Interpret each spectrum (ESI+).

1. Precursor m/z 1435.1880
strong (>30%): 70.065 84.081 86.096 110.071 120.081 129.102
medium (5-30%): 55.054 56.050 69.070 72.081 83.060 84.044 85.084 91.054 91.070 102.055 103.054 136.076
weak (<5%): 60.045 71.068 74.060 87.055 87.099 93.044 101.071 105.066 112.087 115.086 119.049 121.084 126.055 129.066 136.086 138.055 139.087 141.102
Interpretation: Fragments with one fitting formula: 136.076 C8H10NO+, 129.102 C6H13N2O+, 120.081 C8H10N+, 110.071 C5H8N3+, 103.054 C8H7+, 102.055 C4H8NO2+, 91.054 C7H7+, 86.096 C5H12N+, 84.081 C5H10N+, 84.044 C4H6NO+, 83.060 C4H7N2+, 72.081 C4H10N+, 70.065 C4H8N+, 69.070 C5H9+, 56.050 C3H6N+, 55.054 C4H7+. Possible markers: 136.076 (tyrosine immonium), 120.081 (phenylalanine immonium), 110.071 (histidine immonium). No formula scored well. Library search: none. RT 331 s.

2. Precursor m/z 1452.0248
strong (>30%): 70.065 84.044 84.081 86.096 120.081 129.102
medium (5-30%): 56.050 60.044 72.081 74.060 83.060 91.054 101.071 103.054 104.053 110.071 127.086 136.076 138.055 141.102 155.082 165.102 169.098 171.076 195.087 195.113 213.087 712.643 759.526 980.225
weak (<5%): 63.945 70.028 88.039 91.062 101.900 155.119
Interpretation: Fragments with one fitting formula: 171.076 C7H11N2O3+, 155.082 C7H11N2O2+, 141.102 C7H13N2O+, 138.055 C7H8NO2+, 136.076 C8H10NO+, 129.102 C6H13N2O+, 127.086 C6H11N2O+, 120.081 C8H10N+, 110.071 C5H8N3+, 103.054 C8H7+, 101.071 C4H9N2O+, 91.054 C7H7+, 86.096 C5H12N+, 84.081 C5H10N+, 84.044 C4H6NO+, 83.060 C4H7N2+, 74.060 C3H8NO+, 72.081 C4H10N+, 70.065 C4H8N+, 60.044 C2H6NO+, 56.050 C3H6N+. Possible markers: 136.076 (tyrosine immonium), 120.081 (phenylalanine immonium), 110.071 (histidine immonium). No formula scored well. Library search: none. RT 330 s.

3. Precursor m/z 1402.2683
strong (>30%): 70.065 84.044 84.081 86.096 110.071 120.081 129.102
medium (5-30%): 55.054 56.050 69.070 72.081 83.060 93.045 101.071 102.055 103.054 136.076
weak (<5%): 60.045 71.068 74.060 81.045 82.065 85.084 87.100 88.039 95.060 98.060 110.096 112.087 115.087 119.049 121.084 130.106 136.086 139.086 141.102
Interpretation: Fragments with one fitting formula: 136.076 C8H10NO+, 129.102 C6H13N2O+, 120.081 C8H10N+, 110.071 C5H8N3+, 103.054 C8H7+, 102.055 C4H8NO2+, 101.071 C4H9N2O+, 93.045 C5H5N2+, 86.096 C5H12N+, 84.081 C5H10N+, 84.044 C4H6NO+, 83.060 C4H7N2+, 72.081 C4H10N+, 70.065 C4H8N+, 69.070 C5H9+, 56.050 C3H6N+, 55.054 C4H7+. Possible markers: 136.076 (tyrosine immonium), 120.081 (phenylalanine immonium), 110.071 (histidine immonium). No formula scored well. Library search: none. RT 327 s.

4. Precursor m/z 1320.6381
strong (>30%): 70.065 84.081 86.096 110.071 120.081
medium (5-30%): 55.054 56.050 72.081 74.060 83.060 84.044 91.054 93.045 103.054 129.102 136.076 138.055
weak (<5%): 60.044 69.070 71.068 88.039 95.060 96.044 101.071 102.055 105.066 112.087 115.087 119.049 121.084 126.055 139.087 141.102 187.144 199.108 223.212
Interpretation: Fragments with one fitting formula: 138.055 C7H8NO2+, 136.076 C8H10NO+, 129.102 C6H13N2O+, 120.081 C8H10N+, 110.071 C5H8N3+, 103.054 C8H7+, 93.045 C5H5N2+, 91.054 C7H7+, 86.096 C5H12N+, 84.081 C5H10N+, 84.044 C4H6NO+, 83.060 C4H7N2+, 74.060 C3H8NO+, 72.081 C4H10N+, 70.065 C4H8N+, 56.050 C3H6N+, 55.054 C4H7+. Possible markers: 120.081 (phenylalanine immonium), 110.071 (histidine immonium), 86.096 (leucine or isoleucine immonium). No formula scored well. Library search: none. RT 327 s.

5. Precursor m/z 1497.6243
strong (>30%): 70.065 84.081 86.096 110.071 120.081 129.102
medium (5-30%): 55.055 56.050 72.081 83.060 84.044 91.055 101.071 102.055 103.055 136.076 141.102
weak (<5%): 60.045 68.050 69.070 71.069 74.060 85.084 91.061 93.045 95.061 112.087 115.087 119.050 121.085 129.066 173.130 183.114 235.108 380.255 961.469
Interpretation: Fragments with one fitting formula: 141.102 C7H13N2O+, 136.076 C8H10NO+, 129.102 C6H13N2O+, 120.081 C8H10N+, 110.071 C5H8N3+, 103.055 C8H7+, 102.055 C4H8NO2+, 101.071 C4H9N2O+, 91.055 C7H7+, 86.096 C5H12N+, 84.081 C5H10N+, 84.044 C4H6NO+, 83.060 C4H7N2+, 72.081 C4H10N+, 70.065 C4H8N+, 56.050 C3H6N+, 55.055 C4H7+. Possible markers: 120.081 (phenylalanine immonium), 110.071 (histidine immonium), 86.096 (leucine or isoleucine immonium). No formula scored well. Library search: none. RT 328 s.

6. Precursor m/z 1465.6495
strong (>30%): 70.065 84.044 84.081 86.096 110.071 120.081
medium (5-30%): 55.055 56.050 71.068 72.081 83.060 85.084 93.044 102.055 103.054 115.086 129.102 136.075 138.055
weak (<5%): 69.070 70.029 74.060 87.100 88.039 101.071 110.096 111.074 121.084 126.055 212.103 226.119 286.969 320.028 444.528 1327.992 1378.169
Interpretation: Fragments with one fitting formula: 138.055 C7H8NO2+, 136.075 C8H10NO+, 129.102 C6H13N2O+, 120.081 C8H10N+, 115.086 C5H11N2O+, 110.071 C5H8N3+, 103.054 C8H7+, 102.055 C4H8NO2+, 93.044 C5H5N2+, 86.096 C5H12N+, 84.081 C5H10N+, 84.044 C4H6NO+, 83.060 C4H7N2+, 72.081 C4H10N+, 70.065 C4H8N+, 56.050 C3H6N+, 55.055 C4H7+. Possible markers: 120.081 (phenylalanine immonium), 110.071 (histidine immonium), 86.096 (leucine or isoleucine immonium). No formula scored well. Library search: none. RT 330 s.

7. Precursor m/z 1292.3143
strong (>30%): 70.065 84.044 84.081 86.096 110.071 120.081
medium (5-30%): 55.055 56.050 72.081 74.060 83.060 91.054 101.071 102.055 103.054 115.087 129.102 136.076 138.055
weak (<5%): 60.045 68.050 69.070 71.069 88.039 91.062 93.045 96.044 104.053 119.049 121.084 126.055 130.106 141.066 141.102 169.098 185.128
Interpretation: Fragments with one fitting formula: 138.055 C7H8NO2+, 136.076 C8H10NO+, 129.102 C6H13N2O+, 120.081 C8H10N+, 115.087 C5H11N2O+, 110.071 C5H8N3+, 103.054 C8H7+, 102.055 C4H8NO2+, 101.071 C4H9N2O+, 91.054 C7H7+, 86.096 C5H12N+, 84.081 C5H10N+, 84.044 C4H6NO+, 83.060 C4H7N2+, 74.060 C3H8NO+, 72.081 C4H10N+, 70.065 C4H8N+, 56.050 C3H6N+, 55.055 C4H7+. Possible markers: 120.081 (phenylalanine immonium), 110.071 (histidine immonium), 86.096 (leucine or isoleucine immonium). No formula scored well. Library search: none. RT 329 s.

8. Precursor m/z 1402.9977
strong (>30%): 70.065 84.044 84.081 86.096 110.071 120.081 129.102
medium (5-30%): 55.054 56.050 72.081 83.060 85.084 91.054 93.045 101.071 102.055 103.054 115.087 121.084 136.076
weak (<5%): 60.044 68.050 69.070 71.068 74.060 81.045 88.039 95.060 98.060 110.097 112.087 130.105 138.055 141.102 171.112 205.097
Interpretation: Fragments with one fitting formula: 136.076 C8H10NO+, 129.102 C6H13N2O+, 120.081 C8H10N+, 115.087 C5H11N2O+, 110.071 C5H8N3+, 103.054 C8H7+, 102.055 C4H8NO2+, 101.071 C4H9N2O+, 93.045 C5H5N2+, 91.054 C7H7+, 86.096 C5H12N+, 84.081 C5H10N+, 84.044 C4H6NO+, 83.060 C4H7N2+, 72.081 C4H10N+, 70.065 C4H8N+, 56.050 C3H6N+, 55.054 C4H7+. Possible markers: 136.076 (tyrosine immonium), 120.081 (phenylalanine immonium), 110.071 (histidine immonium). No formula scored well. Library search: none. RT 330 s.

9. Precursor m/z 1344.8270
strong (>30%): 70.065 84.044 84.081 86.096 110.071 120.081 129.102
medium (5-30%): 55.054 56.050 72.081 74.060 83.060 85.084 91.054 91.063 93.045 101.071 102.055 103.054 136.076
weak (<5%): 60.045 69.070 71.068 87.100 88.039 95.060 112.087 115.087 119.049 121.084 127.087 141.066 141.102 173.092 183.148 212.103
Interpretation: Fragments with one fitting formula: 136.076 C8H10NO+, 129.102 C6H13N2O+, 120.081 C8H10N+, 110.071 C5H8N3+, 103.054 C8H7+, 102.055 C4H8NO2+, 101.071 C4H9N2O+, 93.045 C5H5N2+, 91.054 C7H7+, 86.096 C5H12N+, 84.081 C5H10N+, 84.044 C4H6NO+, 83.060 C4H7N2+, 74.060 C3H8NO+, 72.081 C4H10N+, 70.065 C4H8N+, 56.050 C3H6N+, 55.054 C4H7+. Possible markers: 136.076 (tyrosine immonium), 120.081 (phenylalanine immonium), 110.071 (histidine immonium). No formula scored well. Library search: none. RT 329 s.

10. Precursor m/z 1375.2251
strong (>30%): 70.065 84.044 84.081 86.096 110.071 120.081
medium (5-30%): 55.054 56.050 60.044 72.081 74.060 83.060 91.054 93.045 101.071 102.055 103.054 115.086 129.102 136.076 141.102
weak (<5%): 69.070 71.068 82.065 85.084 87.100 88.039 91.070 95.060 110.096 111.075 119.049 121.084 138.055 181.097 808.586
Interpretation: Fragments with one fitting formula: 141.102 C7H13N2O+, 136.076 C8H10NO+, 129.102 C6H13N2O+, 120.081 C8H10N+, 115.086 C5H11N2O+, 110.071 C5H8N3+, 103.054 C8H7+, 102.055 C4H8NO2+, 101.071 C4H9N2O+, 93.045 C5H5N2+, 91.054 C7H7+, 86.096 C5H12N+, 84.081 C5H10N+, 84.044 C4H6NO+, 83.060 C4H7N2+, 74.060 C3H8NO+, 72.081 C4H10N+, 70.065 C4H8N+, 60.044 C2H6NO+, 56.050 C3H6N+, 55.054 C4H7+. Possible markers: 136.076 (tyrosine immonium), 120.081 (phenylalanine immonium), 110.071 (histidine immonium). No formula scored well. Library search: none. RT 328 s.

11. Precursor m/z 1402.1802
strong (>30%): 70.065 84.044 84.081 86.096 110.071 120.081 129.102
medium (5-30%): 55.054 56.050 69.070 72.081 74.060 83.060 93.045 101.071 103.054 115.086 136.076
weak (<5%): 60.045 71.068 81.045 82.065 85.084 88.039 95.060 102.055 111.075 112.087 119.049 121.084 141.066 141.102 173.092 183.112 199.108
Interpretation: Fragments with one fitting formula: 136.076 C8H10NO+, 129.102 C6H13N2O+, 120.081 C8H10N+, 115.086 C5H11N2O+, 110.071 C5H8N3+, 103.054 C8H7+, 101.071 C4H9N2O+, 93.045 C5H5N2+, 86.096 C5H12N+, 84.081 C5H10N+, 84.044 C4H6NO+, 83.060 C4H7N2+, 74.060 C3H8NO+, 72.081 C4H10N+, 70.065 C4H8N+, 69.070 C5H9+, 56.050 C3H6N+, 55.054 C4H7+. Possible markers: 120.081 (phenylalanine immonium), 110.071 (histidine immonium), 86.096 (leucine or isoleucine immonium). No formula scored well. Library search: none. RT 328 s.

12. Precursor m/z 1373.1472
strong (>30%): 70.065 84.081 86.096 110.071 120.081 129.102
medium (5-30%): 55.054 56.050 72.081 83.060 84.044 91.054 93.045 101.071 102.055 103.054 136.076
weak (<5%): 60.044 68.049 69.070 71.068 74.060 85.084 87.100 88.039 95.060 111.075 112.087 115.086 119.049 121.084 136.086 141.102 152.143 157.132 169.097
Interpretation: Fragments with one fitting formula: 136.076 C8H10NO+, 129.102 C6H13N2O+, 120.081 C8H10N+, 110.071 C5H8N3+, 103.054 C8H7+, 102.055 C4H8NO2+, 101.071 C4H9N2O+, 93.045 C5H5N2+, 91.054 C7H7+, 86.096 C5H12N+, 84.081 C5H10N+, 84.044 C4H6NO+, 83.060 C4H7N2+, 72.081 C4H10N+, 70.065 C4H8N+, 56.050 C3H6N+, 55.054 C4H7+. Possible markers: 136.076 (tyrosine immonium), 120.081 (phenylalanine immonium), 110.071 (histidine immonium). No formula scored well. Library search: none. RT 328 s.

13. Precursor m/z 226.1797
strong (>30%): 83.085 [C6H11+] 116.972 117.980 161.969 180.174 [C12H22N+ loss of CH2O2] 226.180 [C13H24NO2+ precursor]
medium (5-30%): 55.054 [C4H7+] 57.070 [C4H9+] 67.054 [C5H7+] 69.070 [C5H9+] 71.085 [C5H11+] 79.054 [C6H7+] 81.070 [C6H9+] 93.070 [C7H9+] 95.086 [C7H11+] 97.065 [C6H9O+] 97.101 [C7H13+] 100.076 [C5H10NO+] 107.085 [C8H11+] 110.096 [C7H12N+] 111.080 [C7H11O+] 114.956 115.964 121.101 [C9H13+] 132.967 139.988 140.996 163.148 [C12H19+ loss of CH5NO2] 173.132 [C13H17+ loss of 2 H2O + NH3] 179.980 181.159 [C12H21O+ loss of CH3NO] 198.185 [C12H24NO+ loss of CO]
weak (<5%): 109.101 [C8H13+] 114.091 [C6H12NO+] 124.112 [C8H14N+] 138.127 [C9H16N+ loss of C4H8O2]
Interpretation: Best ion formula, uncertain: C13H24NO2+. RT 327 s.
Ranked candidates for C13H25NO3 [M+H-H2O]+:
- 11% 13-amino-13-oxotridecanoic acid, NC(=O)CCCCCCCCCCCC(=O)O (in silico)
- 89% none of these

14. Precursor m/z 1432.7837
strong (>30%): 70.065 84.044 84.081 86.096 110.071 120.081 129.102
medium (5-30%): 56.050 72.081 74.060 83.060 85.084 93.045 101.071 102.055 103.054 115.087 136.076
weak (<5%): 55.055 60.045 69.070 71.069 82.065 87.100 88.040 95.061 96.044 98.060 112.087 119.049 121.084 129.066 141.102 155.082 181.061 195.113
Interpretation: Fragments with one fitting formula: 136.076 C8H10NO+, 129.102 C6H13N2O+, 120.081 C8H10N+, 115.087 C5H11N2O+, 110.071 C5H8N3+, 103.054 C8H7+, 102.055 C4H8NO2+, 101.071 C4H9N2O+, 93.045 C5H5N2+, 86.096 C5H12N+, 84.081 C5H10N+, 84.044 C4H6NO+, 83.060 C4H7N2+, 74.060 C3H8NO+, 72.081 C4H10N+, 70.065 C4H8N+, 56.050 C3H6N+. Possible markers: 120.081 (phenylalanine immonium), 110.071 (histidine immonium), 86.096 (leucine or isoleucine immonium). No formula scored well. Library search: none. RT 327 s.

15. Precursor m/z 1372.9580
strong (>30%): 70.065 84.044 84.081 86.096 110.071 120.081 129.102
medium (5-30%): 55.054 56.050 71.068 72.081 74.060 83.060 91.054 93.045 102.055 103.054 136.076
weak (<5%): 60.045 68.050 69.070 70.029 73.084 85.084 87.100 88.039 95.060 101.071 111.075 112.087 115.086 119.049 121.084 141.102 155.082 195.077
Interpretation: Fragments with one fitting formula: 136.076 C8H10NO+, 129.102 C6H13N2O+, 120.081 C8H10N+, 110.071 C5H8N3+, 103.054 C8H7+, 102.055 C4H8NO2+, 93.045 C5H5N2+, 91.054 C7H7+, 86.096 C5H12N+, 84.081 C5H10N+, 84.044 C4H6NO+, 83.060 C4H7N2+, 74.060 C3H8NO+, 72.081 C4H10N+, 70.065 C4H8N+, 56.050 C3H6N+, 55.054 C4H7+. Possible markers: 136.076 (tyrosine immonium), 120.081 (phenylalanine immonium), 110.071 (histidine immonium). No formula scored well. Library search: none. RT 328 s.

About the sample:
Organism: Mus musculus
Acquired on: Q Exactive
Material: blood serum
Extract: 70% methanol
Study: BAAT knockout mouse metabolome
Tags: Mouse, bile acid, BAAT
